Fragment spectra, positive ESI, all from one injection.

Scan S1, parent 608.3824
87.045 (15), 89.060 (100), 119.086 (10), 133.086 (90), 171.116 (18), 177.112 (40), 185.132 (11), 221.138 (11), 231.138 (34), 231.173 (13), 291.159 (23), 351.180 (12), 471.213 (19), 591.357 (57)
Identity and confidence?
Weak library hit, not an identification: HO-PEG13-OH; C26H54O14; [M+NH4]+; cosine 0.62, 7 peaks. Formula: undetermined. Low-mass fragments fit 171.116 C13H15+, 119.086 C9H11+, 89.060 C4H9O2+, 87.045 C4H7O2+. Possible markers: 89.060 (polyethylene glycol unit). RT = 5.3 min

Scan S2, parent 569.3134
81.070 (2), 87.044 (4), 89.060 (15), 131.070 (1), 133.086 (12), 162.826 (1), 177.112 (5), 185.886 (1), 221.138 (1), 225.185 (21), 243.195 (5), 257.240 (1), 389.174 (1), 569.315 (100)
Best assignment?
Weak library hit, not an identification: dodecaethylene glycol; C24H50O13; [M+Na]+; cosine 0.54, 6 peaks. Formula: undetermined. Low-mass fragments fit 89.060 C4H9O2+, 87.044 C4H7O2+, 81.070 C6H9+. Possible markers: 89.060 (polyethylene glycol unit). RT = 5.3 min

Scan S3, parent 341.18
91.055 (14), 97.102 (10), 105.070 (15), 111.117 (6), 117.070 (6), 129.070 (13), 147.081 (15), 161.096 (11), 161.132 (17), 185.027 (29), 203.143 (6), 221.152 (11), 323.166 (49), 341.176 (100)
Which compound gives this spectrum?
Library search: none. Formula: undetermined. Low-mass fragments fit 161.132 C12H17+, 129.070 C10H9+, 117.070 C9H9+, 111.117 C8H15+, 105.070 C8H9+, 97.102 C7H13+, 91.055 C7H7+. Possible markers: 91.055 (benzyl or tropylium). RT = 5.3 min

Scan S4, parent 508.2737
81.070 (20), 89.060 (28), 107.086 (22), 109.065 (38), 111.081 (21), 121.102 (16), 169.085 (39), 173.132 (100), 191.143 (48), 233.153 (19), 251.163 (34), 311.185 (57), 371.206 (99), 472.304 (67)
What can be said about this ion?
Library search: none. Formula: undetermined. Low-mass fragments fit 173.132 C13H17+, 121.102 C9H13+, 109.065 C7H9O+, 107.086 C8H11+, 89.060 C4H9O2+, 81.070 C6H9+. Possible markers: 89.060 (polyethylene glycol unit). RT = 5.3 min

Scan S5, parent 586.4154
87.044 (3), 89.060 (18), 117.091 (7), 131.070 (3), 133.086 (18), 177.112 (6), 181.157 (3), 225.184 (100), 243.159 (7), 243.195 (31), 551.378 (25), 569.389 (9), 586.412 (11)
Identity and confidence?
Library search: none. Formula: undetermined. Low-mass fragments fit 89.060 C4H9O2+. Possible markers: 89.060 (polyethylene glycol unit). RT = 5.3 min

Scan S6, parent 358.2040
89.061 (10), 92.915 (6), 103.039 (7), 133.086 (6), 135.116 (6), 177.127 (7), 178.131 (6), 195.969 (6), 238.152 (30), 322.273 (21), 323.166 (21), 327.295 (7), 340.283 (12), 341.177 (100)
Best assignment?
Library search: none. Formula: undetermined. Low-mass fragments fit 135.116 C10H15+, 103.039 C4H7O3+, 89.061 C4H9O2+. RT = 5.3 min

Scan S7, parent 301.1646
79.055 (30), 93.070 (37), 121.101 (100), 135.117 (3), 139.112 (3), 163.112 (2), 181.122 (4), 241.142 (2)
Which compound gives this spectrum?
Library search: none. Formula: undetermined. Low-mass fragments fit 121.101 C9H13+, 93.070 C7H9+, 79.055 C6H7+. RT = 5.3 min

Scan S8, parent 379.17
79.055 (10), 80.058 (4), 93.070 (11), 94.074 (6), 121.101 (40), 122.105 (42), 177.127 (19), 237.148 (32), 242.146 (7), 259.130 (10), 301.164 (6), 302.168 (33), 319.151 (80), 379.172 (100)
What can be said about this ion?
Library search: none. Formula: undetermined. Low-mass fragments fit 121.101 C9H13+, 93.070 C7H9+, 79.055 C6H7+. RT = 5.3 min

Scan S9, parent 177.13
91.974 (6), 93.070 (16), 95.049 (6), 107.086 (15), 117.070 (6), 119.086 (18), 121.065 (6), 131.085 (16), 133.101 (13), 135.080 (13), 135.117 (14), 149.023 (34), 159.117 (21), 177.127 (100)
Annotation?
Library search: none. Formula: undetermined. RT = 5.3 min

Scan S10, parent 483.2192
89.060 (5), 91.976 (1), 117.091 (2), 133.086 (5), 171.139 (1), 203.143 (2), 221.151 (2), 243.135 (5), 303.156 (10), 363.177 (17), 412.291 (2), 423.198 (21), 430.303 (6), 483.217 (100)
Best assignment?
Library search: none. Formula: undetermined. Low-mass fragments fit 171.139 C10H19O2+, 89.060 C4H9O2+. Possible markers: 89.060 (polyethylene glycol unit). RT = 5.3 min

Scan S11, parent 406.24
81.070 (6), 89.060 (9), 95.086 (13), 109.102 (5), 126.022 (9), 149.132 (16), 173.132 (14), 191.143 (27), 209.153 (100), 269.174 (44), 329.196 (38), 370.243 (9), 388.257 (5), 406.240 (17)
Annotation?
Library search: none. Formula: undetermined. Low-mass fragments fit 173.132 C13H17+, 149.132 C11H17+, 109.102 C8H13+, 95.086 C7H11+, 89.060 C4H9O2+, 81.070 C6H9+. RT = 5.3 min

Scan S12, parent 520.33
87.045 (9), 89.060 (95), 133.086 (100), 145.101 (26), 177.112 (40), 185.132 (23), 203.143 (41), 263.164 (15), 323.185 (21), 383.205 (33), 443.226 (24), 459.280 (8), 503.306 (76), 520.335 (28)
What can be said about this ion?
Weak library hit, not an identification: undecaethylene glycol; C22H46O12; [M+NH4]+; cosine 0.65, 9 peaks. Formula: undetermined. Low-mass fragments fit 145.101 C11H13+, 89.060 C4H9O2+, 87.045 C4H7O2+. Possible markers: 89.060 (polyethylene glycol unit). RT = 5.3 min

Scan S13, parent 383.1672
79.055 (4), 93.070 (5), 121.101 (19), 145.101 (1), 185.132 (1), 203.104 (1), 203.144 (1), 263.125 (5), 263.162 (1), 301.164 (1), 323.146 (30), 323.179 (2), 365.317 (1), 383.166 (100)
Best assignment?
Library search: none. Formula: undetermined. Low-mass fragments fit 121.101 C9H13+, 93.070 C7H9+, 79.055 C6H7+. RT = 5.3 min

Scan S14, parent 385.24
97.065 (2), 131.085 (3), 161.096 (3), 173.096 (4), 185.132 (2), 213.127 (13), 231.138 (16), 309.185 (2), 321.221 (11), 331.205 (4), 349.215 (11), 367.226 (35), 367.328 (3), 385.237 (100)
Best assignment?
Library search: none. Formula: undetermined. Low-mass fragments fit 131.085 C10H11+, 97.065 C6H9O+. RT = 5.4 min

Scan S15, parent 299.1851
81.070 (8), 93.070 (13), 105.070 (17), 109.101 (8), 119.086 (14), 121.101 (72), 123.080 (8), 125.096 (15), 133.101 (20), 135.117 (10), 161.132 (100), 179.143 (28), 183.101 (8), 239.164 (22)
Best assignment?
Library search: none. Formula: undetermined. Low-mass fragments fit 161.132 C12H17+, 135.117 C10H15+, 121.101 C9H13+, 119.086 C9H11+, 109.101 C8H13+, 105.070 C8H9+, 93.070 C7H9+, 81.070 C6H9+. RT = 5.4 min

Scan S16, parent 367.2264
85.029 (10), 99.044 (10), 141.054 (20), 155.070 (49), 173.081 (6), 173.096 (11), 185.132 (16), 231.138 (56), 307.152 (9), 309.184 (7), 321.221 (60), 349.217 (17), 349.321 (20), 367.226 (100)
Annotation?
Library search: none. Formula: undetermined. Low-mass fragments fit 99.044 C5H7O2+, 85.029 C4H5O2+. RT = 5.4 min

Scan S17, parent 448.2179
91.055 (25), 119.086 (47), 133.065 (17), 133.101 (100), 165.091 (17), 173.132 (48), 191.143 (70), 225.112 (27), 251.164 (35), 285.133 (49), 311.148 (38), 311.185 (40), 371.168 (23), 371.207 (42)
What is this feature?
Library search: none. Formula: undetermined. Low-mass fragments fit 173.132 C13H17+, 119.086 C9H11+, 91.055 C7H7+. Possible markers: 91.055 (benzyl or tropylium). RT = 5.4 min

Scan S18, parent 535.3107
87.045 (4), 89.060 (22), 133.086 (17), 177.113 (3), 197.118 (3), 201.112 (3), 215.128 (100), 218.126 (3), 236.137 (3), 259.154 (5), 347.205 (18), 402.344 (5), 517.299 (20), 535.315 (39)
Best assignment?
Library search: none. Formula: undetermined. Low-mass fragments fit 89.060 C4H9O2+. Possible markers: 89.060 (polyethylene glycol unit). RT = 5.4 min

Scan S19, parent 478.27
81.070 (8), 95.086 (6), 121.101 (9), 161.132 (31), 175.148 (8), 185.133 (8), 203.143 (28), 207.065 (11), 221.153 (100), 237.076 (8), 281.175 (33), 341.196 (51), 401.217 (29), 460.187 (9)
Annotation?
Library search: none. Formula: undetermined. Low-mass fragments fit 161.132 C12H17+, 121.101 C9H13+, 95.086 C7H11+, 81.070 C6H9+. RT = 5.4 min

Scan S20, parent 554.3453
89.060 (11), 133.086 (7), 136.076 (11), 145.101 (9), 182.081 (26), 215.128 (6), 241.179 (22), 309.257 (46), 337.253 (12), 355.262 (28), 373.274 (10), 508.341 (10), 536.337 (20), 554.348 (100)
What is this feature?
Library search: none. Formula: undetermined. Low-mass fragments fit 145.101 C11H13+, 89.060 C4H9O2+. Possible markers: 89.060 (polyethylene glycol unit). RT = 5.4 min

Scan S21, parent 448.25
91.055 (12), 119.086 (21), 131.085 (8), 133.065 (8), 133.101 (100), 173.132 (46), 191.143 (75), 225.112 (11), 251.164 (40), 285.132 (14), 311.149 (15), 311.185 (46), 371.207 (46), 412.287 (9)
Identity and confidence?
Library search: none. Formula: undetermined. Low-mass fragments fit 173.132 C13H17+, 131.085 C10H11+, 119.086 C9H11+, 91.055 C7H7+. RT = 5.4 min

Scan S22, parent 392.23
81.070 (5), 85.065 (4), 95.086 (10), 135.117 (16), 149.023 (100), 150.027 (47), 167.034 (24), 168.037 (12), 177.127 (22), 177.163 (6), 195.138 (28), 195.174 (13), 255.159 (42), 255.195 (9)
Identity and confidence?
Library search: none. Formula: undetermined. Low-mass fragments fit 135.117 C10H15+, 95.086 C7H11+. RT = 5.4 min

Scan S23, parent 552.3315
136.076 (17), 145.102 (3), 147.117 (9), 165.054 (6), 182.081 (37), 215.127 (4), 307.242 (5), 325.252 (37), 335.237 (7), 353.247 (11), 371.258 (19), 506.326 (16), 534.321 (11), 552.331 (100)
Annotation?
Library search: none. Formula: undetermined. Low-mass fragments fit 147.117 C11H15+, 145.102 C11H13+. RT = 5.4 min

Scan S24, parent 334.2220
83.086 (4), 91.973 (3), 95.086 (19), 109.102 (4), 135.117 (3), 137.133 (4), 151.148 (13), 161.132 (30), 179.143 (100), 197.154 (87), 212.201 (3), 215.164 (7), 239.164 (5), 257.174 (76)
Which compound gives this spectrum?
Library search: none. Formula: undetermined. Low-mass fragments fit 151.148 C11H19+, 95.086 C7H11+. RT = 5.4 min

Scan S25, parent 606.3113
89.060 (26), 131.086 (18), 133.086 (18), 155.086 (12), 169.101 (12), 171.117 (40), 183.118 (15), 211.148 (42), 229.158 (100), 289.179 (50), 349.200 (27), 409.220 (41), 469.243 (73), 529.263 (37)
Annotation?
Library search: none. Formula: undetermined. Low-mass fragments fit 171.117 C13H15+, 169.101 C13H13+, 155.086 C12H11+, 131.086 C10H11+, 89.060 C4H9O2+. Possible markers: 89.060 (polyethylene glycol unit). RT = 5.5 min

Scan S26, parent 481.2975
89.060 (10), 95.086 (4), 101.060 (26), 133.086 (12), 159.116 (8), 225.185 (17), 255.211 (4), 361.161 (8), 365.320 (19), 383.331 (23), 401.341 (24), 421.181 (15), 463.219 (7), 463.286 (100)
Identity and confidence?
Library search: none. Formula: undetermined. Low-mass fragments fit 159.116 C12H15+, 101.060 C5H9O2+, 89.060 C4H9O2+. RT = 5.5 min

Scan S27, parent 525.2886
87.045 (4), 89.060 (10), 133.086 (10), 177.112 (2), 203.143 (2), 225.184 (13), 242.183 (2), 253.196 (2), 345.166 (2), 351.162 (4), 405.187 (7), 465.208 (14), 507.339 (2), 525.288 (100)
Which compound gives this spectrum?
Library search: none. Formula: undetermined. Low-mass fragments fit 89.060 C4H9O2+, 87.045 C4H7O2+. Possible markers: 89.060 (polyethylene glycol unit). RT = 5.5 min

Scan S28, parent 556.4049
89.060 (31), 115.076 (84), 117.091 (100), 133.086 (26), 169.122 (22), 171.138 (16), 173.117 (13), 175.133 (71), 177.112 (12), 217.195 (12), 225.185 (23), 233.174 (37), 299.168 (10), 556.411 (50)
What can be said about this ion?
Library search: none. Formula: undetermined. Low-mass fragments fit 115.076 C6H11O2+, 89.060 C4H9O2+. Possible markers: 89.060 (polyethylene glycol unit). RT = 5.5 min

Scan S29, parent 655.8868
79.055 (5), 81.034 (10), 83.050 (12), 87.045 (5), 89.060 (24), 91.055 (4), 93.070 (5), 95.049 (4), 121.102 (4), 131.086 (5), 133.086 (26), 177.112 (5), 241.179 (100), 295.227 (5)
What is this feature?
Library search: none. Formula: undetermined. Low-mass fragments fit 93.070 C7H9+, 89.060 C4H9O2+, 87.045 C4H7O2+, 83.050 C5H7O+, 81.034 C5H5O+. Possible markers: 89.060 (polyethylene glycol unit). RT = 5.5 min

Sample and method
Sample origin: Homo sapiens
Acquired on: Q Exactive
Study design: Fecal samples from participants of a citizen-science gut microbiome project (American Gut and UK gut) were analysed by mass spectrometry.
Method: Q Exactive
Material: feces
Project: AMG SeedGrant
Repository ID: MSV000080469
